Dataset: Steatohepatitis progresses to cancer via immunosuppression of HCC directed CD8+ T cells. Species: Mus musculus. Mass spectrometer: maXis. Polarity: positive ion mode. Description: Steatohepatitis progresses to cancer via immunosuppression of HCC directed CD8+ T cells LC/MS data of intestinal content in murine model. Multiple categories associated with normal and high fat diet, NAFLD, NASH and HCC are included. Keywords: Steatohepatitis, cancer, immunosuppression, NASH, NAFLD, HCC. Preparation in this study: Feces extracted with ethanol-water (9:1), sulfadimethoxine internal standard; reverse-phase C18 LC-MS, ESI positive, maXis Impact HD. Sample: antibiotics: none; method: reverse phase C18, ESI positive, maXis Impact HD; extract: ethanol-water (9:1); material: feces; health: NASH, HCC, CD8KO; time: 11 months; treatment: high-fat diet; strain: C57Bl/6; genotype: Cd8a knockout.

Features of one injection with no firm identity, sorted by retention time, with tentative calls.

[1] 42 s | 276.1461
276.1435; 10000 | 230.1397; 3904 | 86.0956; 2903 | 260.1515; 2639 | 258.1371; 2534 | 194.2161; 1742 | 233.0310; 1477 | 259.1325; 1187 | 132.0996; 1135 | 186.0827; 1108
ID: Tentative composition C12H22NO6+. A better scan would help confirm this.

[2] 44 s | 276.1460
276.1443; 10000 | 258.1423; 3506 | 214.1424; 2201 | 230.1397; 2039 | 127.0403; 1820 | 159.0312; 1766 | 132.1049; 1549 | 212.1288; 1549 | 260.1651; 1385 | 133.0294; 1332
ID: Tentative composition C12H22NO6+. A better scan would help confirm this.

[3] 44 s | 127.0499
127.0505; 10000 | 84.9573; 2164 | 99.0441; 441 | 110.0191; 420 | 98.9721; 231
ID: Composition C5H7N2O2+; not identified further. A better scan would help confirm this.
